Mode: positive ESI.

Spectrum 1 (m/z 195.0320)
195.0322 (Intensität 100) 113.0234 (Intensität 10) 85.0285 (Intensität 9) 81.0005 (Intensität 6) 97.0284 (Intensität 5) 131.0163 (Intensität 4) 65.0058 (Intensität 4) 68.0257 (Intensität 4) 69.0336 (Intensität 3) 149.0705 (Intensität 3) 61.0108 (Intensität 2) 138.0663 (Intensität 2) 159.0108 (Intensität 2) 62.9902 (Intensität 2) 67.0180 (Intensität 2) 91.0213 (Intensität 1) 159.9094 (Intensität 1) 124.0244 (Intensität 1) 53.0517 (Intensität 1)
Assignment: Ion formula probably C6H11O5S+. (p = 0.85). Retention time: 3.3 min.
Fragment ions: 195.0322 C6H11O5S+ (precursor); 159.0108 C6H7O3S+ loss of 2 H2O; 131.0163 C5H7O2S+ loss of CH2O2 + H2O; 113.0234 C5H5O3+ loss of CH6O2S; 97.0284 C5H5O2+ loss of CH6O3S; 91.0213 C3H7OS+; 85.0285 C4H5O2+; 81.0005 CH5O2S+; 69.0336 C4H5O+; 67.0180 C4H3O+; 65.0058 CH5OS+; 62.9902 CH3OS+; 61.0108 C2H5S+

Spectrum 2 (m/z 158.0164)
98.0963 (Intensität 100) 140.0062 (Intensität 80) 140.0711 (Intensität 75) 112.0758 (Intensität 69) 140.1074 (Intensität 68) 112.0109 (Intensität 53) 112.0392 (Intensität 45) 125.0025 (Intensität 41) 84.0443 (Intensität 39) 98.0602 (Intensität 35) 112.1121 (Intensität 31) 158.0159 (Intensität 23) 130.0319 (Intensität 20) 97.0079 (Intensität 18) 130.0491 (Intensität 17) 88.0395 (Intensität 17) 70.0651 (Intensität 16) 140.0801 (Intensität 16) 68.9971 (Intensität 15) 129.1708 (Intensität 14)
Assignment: Losses from the precursor: H2O to 140.0062, CH2O2 to 112.0109. Retention time: 2.9 min.

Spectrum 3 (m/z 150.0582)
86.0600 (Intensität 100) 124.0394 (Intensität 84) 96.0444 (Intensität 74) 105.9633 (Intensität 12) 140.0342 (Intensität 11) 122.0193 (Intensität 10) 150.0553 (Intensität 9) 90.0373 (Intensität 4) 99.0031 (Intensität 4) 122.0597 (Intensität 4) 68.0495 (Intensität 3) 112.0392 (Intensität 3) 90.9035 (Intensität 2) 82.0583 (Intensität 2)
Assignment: Likely formula C5H11NO2S ([M+H]+, ion C5H12NO2S+). A better scan would help confirm this. (p = 0.80). Retention time: 3.0 min.
Fragment ions: 96.0444 C5H6NO+ loss of H6OS; 90.0373 C3H8NS+ loss of C2H4O2; 86.0600 C4H8NO+ loss of CH4OS

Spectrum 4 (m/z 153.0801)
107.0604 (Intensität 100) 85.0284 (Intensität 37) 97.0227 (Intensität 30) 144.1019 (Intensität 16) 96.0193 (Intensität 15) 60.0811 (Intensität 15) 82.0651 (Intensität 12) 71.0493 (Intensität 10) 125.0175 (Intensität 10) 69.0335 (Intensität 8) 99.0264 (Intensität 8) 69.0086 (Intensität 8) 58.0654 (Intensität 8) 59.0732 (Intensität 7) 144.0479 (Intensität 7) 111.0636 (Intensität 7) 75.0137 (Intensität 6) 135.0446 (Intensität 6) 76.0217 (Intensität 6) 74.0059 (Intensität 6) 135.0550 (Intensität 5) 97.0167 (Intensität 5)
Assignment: Fragments with one fitting formula: 85.0284 C4H5O2+, 82.0651 C5H8N+, 60.0811 C3H10N+, 58.0654 C3H8N+. Commonly read as 85.0284 (the acylcarnitine marker), though other structures fit. Retention time: 2.8 min.

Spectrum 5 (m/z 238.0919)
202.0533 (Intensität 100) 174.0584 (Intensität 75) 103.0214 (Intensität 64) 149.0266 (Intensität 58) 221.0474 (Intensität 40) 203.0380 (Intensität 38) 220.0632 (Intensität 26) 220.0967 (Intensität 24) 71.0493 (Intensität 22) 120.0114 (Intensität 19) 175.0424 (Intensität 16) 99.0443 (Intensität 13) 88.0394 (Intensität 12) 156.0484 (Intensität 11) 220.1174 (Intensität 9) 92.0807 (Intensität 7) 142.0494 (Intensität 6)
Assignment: Ion formula probably C8H16NO7+. This ion alone may not settle the call. Some main peaks are unassigned, so the spectrum may be mixed. Retention time: 2.9 min.

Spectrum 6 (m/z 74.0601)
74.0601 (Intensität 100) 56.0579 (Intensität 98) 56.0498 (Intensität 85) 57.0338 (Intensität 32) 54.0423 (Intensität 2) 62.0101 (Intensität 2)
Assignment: Likely formula C3H7NO ([M+H]+, ion C3H8NO+). (p = 0.99). Retention time: 3.4 min.
Possible structures for C3H7NO [M+H]+ (probability): Propanamide, CCC(N)=O 7%; Aminoacetone, CC(=O)CN 7%; 2-aminoprop-2-en-1-ol, C=C(N)CO 7%; 3-Aminopropanal, NCCC=O 7%; N-Methylacetamide, CNC(C)=O 5%; not listed 67%
Fragment ions: 74.0601 C3H8NO+ (precursor); 57.0338 C3H5O+ loss of NH3; 56.0498 C3H6N+ loss of H2O

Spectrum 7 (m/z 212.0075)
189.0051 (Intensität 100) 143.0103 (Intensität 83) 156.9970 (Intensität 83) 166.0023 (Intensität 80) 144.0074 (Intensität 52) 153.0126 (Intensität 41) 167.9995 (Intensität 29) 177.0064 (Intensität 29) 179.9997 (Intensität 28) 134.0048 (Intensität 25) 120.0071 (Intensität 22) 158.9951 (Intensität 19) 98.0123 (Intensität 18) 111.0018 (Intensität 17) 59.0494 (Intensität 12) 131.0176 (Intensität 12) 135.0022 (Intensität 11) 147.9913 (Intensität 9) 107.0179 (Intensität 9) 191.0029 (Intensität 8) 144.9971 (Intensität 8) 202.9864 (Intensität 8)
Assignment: Losses from the precursor: CH2O2 to 166.0023. Retention time: 2.9 min.

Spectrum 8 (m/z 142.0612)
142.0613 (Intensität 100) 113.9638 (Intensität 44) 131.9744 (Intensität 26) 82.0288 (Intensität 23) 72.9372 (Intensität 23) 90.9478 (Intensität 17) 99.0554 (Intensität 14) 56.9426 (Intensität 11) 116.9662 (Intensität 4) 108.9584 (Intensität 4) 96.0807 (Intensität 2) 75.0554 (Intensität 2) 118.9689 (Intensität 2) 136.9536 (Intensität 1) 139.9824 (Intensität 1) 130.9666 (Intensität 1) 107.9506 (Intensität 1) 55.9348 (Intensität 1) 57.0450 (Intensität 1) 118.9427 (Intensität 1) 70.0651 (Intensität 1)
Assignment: Reads as inorganic or metal-containing ion. A better scan would help confirm this. (p = 0.78). Retention time: 3.5 min.

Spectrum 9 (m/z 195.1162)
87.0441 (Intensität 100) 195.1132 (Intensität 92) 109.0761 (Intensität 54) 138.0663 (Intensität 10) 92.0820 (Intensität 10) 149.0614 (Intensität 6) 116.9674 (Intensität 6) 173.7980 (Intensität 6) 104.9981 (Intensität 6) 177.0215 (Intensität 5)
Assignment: Ranked ion formulas (unconfirmed): C7H19N2O2S+ 0.25. Retention time: 3.0 min.

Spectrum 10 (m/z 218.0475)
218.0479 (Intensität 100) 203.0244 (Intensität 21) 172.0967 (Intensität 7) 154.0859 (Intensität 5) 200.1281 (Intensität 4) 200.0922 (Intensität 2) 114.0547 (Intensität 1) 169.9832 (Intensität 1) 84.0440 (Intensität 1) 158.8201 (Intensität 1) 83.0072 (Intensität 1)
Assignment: Fragments with one fitting formula: 154.0859 C8H12NO2+, 114.0547 C5H8NO2+. Retention time: 2.8 min.

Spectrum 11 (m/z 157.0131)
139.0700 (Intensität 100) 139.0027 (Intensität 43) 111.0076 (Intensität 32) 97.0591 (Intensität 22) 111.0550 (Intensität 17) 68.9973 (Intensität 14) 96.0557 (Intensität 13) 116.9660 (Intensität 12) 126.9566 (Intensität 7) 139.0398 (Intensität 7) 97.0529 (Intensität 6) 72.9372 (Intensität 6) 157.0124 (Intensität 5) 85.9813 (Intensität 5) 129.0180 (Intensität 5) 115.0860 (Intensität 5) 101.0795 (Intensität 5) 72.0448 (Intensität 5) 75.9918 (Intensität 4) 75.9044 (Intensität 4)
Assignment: Likely formula C6H4O5 ([M+H]+, ion C6H5O5+). Retention time: 3.6 min.

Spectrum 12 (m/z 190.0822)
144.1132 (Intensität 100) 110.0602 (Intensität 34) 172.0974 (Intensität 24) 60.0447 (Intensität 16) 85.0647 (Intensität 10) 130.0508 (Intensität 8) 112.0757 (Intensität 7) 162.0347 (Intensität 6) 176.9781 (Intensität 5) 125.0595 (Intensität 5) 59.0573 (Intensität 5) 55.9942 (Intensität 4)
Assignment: Fragments with one fitting formula: 125.0595 C7H9O2+, 112.0757 C6H10NO+, 110.0602 C6H8NO+, 85.0647 C5H9O+, 60.0447 C2H6NO+. Retention time: 3.3 min.

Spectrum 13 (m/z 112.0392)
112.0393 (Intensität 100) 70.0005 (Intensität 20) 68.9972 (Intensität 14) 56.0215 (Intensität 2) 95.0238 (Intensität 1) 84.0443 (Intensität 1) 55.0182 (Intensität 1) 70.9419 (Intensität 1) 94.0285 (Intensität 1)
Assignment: Ion formula probably C5H6NO2+. Retention time: 2.9 min.

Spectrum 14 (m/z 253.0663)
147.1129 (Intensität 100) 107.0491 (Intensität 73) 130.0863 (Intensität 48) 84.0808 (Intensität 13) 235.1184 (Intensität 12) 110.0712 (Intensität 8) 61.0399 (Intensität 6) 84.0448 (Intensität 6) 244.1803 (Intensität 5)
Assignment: Fragments with one fitting formula: 107.0491 C7H7O+, 84.0448 C4H6NO+. Retention time: 2.9 min.

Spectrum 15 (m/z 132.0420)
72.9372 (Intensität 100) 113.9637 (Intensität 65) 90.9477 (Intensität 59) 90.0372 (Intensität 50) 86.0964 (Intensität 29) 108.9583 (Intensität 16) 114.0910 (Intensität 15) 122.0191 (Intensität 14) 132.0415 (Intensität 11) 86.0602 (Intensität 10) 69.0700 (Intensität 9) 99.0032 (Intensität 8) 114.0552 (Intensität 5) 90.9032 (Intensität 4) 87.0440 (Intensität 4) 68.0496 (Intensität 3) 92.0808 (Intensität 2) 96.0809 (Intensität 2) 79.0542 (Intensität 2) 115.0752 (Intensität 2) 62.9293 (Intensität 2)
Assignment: Composition C6H7NNaO+; not identified further. This ion alone may not settle the call. Some main peaks are unassigned, so the spectrum may be mixed. Retention time: 3.0 min.

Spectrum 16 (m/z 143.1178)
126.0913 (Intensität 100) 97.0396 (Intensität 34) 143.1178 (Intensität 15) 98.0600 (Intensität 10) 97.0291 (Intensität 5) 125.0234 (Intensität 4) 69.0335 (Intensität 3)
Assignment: Likely formula C7H14N2O ([M+H]+, ion C7H15N2O+). (p = 0.85). Retention time: 3.0 min.
Fragment ions: 143.1178 C7H15N2O+ (precursor); 126.0913 C7H12NO+ loss of NH3; 98.0600 C5H8NO+ loss of C2H7N

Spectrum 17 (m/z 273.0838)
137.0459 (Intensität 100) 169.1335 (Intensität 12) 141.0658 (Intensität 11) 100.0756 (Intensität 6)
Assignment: Possibly a dimer of the ion at 137.0459. Fragments with one fitting formula: 141.0658 C6H9N2O2+, 137.0459 C5H5N4O+, 100.0756 C5H10NO+. Ranked ion formulas (unconfirmed): C10H17N4OS2+ 0.35. Retention time: 3.0 min.

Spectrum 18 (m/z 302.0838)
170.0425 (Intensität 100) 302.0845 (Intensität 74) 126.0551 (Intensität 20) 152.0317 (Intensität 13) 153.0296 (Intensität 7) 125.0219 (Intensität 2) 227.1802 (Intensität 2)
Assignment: Likely formula C10H17NO8 ([M+Na]+, ion C10H17NNaO8+). (p = 0.82). Retention time: 3.8 min.
Possible structures for C10H17NO8 [M+Na]+ (probability): CC(=O)NC(COC1OCC(O)C(O)C1O)C(=O)O (in silico) 14%; not listed 86%
Fragment ions: 302.0845 C10H17NNaO8+ (precursor); 170.0425 C5H9NNaO4+; 152.0317 C5H7NNaO3+; 126.0551 C6H8NO2+

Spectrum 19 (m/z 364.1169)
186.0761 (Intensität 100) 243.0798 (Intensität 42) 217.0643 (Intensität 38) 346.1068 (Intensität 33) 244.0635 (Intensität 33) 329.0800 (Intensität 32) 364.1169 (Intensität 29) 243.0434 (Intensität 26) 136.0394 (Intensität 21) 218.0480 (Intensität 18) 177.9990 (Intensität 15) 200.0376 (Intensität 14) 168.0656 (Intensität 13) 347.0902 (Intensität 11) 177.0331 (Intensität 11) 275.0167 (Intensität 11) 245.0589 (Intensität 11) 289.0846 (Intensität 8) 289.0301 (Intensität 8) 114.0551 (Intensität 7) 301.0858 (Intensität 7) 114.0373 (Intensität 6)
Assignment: Likely formula C13H21N3O7S ([M+H]+, ion C13H22N3O7S+). Likely class: Carboxylic acids and derivatives. (p = 0.89). Retention time: 2.9 min.
Fragment ions: 364.1169 C13H22N3O7S+ (precursor); 347.0902 C13H19N2O7S+ loss of NH3; 346.1068 C13H20N3O6S+ loss of H2O; 329.0800 C13H17N2O6S+ loss of H2O + NH3; 301.0858 C12H17N2O5S+ loss of CH5NO2; 289.0846 C11H17N2O5S+ loss of C2H5NO2; 245.0589 C9H13N2O4S+; 244.0635 C10H14NO4S+; 243.0798 C10H15N2O3S+; 243.0434 C9H11N2O4S+; 218.0480 C8H12NO4S+; 217.0643 C8H13N2O3S+; 200.0376 C8H10NO3S+; 186.0761 C8H12NO4+; 177.9990 C4H4NO7+; 168.0656 C8H10NO3+; 136.0394 C7H6NO2+; 114.0551 C5H8NO2+; 114.0373 C5H8NS+

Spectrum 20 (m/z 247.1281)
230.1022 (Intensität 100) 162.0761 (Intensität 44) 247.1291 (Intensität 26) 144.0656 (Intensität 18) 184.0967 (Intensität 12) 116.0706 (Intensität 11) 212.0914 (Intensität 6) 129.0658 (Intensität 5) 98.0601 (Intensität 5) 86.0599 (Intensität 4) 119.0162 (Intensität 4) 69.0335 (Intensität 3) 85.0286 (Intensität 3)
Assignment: [M+H]+ of C10H18N2O5; best candidate, uncertain: 2-(4-aminobutanoylamino)hexanedioic acid, NCCCC(=O)NC(CCCC(=O)O)C(=O)O. Likely class: Carboxylic acids and derivatives. (p = 0.59). Retention time: 3.8 min.
Possible structures for C10H18N2O5 [M+H]+ (probability): 2-(4-aminobutanoylamino)hexanedioic acid, NCCCC(=O)NC(CCCC(=O)O)C(=O)O 59%; not listed 41%
Fragment ions: 247.1291 C10H19N2O5+ (precursor); 230.1022 C10H16NO5+ loss of NH3; 212.0914 C10H14NO4+ loss of H2O + NH3; 184.0967 C9H14NO3+ loss of CH5NO2; 162.0761 C6H12NO4+ loss of C4H7NO; 144.0656 C6H10NO3+; 129.0658 C5H9N2O2+; 116.0706 C5H10NO2+; 98.0601 C5H8NO+; 86.0599 C4H8NO+

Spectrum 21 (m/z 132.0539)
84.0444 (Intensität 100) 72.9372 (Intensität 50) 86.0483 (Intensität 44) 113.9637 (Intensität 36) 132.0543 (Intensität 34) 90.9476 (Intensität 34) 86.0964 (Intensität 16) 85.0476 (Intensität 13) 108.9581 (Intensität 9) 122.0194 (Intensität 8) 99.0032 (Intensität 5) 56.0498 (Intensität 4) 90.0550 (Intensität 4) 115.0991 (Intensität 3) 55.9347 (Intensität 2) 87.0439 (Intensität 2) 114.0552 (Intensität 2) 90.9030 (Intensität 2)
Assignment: Losses from the precursor: CH2O2 to 86.0483. Fragments with one fitting formula: 84.0444 C4H6NO+. Commonly read as 84.0444 (glutamate or glutamine fragment), though other structures fit. Retention time: 3.3 min.

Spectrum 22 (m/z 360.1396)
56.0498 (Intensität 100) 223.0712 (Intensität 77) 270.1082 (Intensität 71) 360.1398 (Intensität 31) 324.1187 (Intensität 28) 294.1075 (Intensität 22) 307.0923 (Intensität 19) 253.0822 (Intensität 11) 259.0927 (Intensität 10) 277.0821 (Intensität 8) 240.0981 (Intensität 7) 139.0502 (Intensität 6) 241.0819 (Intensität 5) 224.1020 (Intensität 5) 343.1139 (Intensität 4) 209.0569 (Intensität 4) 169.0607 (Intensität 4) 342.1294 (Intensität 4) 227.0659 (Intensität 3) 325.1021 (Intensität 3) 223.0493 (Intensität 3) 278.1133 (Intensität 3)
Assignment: Tentatively Cn1cc(C2OC(CO)C(O)C2O)c(=O)n(CCC(N)C(=O)O)c1=O or a related isomer (C14H21N3O8, [M+H]+). (p = 0.52). Retention time: 3.8 min.
Possible structures for C14H21N3O8 [M+H]+ (probability): Cn1cc(C2OC(CO)C(O)C2O)c(=O)n(CCC(N)C(=O)O)c1=O 32%; CC1(c2c[nH]c(=O)n(CCC(N)C(=O)O)c2=O)OC(CO)C(O)C1O 8%; CC1(C2OC(CO)C(O)C2O)C=NC(=O)N(CCC(N)C(=O)O)C1=O 7%; not listed 53%
Fragment ions: 360.1398 C14H22N3O8+ (precursor); 343.1139 C14H19N2O8+ loss of NH3; 324.1187 C14H18N3O6+ loss of 2 H2O; 307.0923 C14H15N2O6+ loss of 2 H2O + NH3; 294.1075 C13H16N3O5+ loss of CH6O3; 277.0821 C13H13N2O5+ loss of CH9NO3; 270.1082 C11H16N3O5+ loss of C3H6O3; 259.0927 C10H15N2O6+; 253.0822 C11H13N2O5+; 241.0819 C10H13N2O5+; 240.0981 C10H14N3O4+; 224.1020 C10H14N3O3+; 223.0712 C10H11N2O4+; 139.0502 C6H7N2O2+; 56.0498 C3H6N+

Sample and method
Organism or sample type: Homo sapiens
Method: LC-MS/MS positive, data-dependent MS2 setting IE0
Material: urine
Treatment: nonsmokers
Title: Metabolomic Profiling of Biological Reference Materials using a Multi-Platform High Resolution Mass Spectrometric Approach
